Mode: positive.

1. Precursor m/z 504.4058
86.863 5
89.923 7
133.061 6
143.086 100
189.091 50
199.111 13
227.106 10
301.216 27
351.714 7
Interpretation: Tentative composition C31H54NO4+. Observed at 383 s.
Peak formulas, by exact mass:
301.216: C20H29O2+
227.106: C15H15O2+
199.111: C14H15O+
189.091: C12H13O2+
143.086: C11H11+

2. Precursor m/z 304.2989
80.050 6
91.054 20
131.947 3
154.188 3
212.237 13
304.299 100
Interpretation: Tentative composition C21H38N+. Observed at 451 s.
Peak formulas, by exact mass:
304.299: C21H38N+ precursor
212.237: C14H30N+
91.054: C7H7+
80.050: C5H6N+

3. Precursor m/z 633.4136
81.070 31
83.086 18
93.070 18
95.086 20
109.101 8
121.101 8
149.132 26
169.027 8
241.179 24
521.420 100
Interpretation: Tentatively the lipid PA 30:2;O (C33H61O9P, [M+H]+). Observed at 307 s.
Peak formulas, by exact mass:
521.420: C32H57O5+
241.179: C14H25O3+
169.027: C4H10O5P+
149.132: C11H17+
121.101: C9H13+
109.101: C8H13+
95.086: C7H11+
93.070: C7H9+
83.086: C6H11+
81.070: C6H9+

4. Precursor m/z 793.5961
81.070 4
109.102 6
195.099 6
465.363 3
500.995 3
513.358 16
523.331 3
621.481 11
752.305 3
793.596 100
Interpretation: Ion C48H82NaO7+, likely [M+Na]+ of C48H82O7; structure open. Observed at 419 s.
Peak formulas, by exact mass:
793.596: C48H82NaO7+ precursor
195.099: C9H16NaO3+
109.102: C8H13+
81.070: C6H9+

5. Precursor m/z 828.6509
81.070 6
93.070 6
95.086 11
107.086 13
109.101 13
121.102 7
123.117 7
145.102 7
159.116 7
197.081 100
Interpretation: Tentative composition C54H86NO5+. Observed at 440 s.
Peak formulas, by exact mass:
197.081: C10H13O4+
159.116: C12H15+
145.102: C11H13+
123.117: C9H15+
121.102: C9H13+
109.101: C8H13+
107.086: C8H11+
95.086: C7H11+
93.070: C7H9+
81.070: C6H9+

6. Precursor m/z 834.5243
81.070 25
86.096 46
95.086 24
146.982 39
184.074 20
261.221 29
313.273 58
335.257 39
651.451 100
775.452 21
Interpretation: Losses from the precursor: C3H9N to 775.452. Low-mass fragments fit 95.086 C7H11+, 86.096 C5H12N+, 81.070 C6H9+. Observed at 328 s.

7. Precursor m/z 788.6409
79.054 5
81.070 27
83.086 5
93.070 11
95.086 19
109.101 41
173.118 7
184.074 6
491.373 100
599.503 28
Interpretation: Ion C48H86NO7+, likely [M+NH4]+ of C48H82O7; structure open. Likely class: Glycerolipids. Observed at 421 s.
Peak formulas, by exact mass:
599.503: C39H67O4+
491.373: C30H51O5+
173.118: C9H17O3+
109.101: C8H13+
95.086: C7H11+
93.070: C7H9+
83.086: C6H11+
81.070: C6H9+
79.054: C6H7+

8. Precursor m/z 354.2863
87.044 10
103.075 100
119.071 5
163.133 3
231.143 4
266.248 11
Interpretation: Tentative composition C17H40NO6+. Observed at 296 s.
Chance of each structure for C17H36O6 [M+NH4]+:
0.50 CCCCOCCOCCOCOCCOCCOCCCC
0.50 none of these
Peak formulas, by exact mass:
119.071: C5H11O3+
103.075: C5H11O2+
87.044: C4H7O2+

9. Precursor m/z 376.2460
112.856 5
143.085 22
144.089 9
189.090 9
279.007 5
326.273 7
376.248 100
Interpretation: Ion C20H35NNaO4+, likely [M+Na]+ of C20H35NO4; structure open. This ion alone may not settle the call. Observed at 330 s.
Peak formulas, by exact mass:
376.248: C20H35NNaO4+ precursor
189.090: C12H13O2+
143.085: C11H11+

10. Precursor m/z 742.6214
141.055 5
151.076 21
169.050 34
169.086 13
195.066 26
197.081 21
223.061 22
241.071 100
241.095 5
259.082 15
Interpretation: Low-mass fragments fit 151.076 C9H11O2+, 141.055 C7H9O3+. Observed at 428 s.

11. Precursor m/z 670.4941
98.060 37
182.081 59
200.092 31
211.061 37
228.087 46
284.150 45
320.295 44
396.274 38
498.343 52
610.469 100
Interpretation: Low-mass fragments fit 98.060 C5H8NO+. Observed at 360 s.

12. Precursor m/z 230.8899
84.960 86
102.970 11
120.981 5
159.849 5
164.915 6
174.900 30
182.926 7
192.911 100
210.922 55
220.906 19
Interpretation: Likely inorganic or metal-containing ion. Observed at 495 s.

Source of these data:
Acquired on: Q-Exactive
Run type: blank
Title: Corn Time Laps II
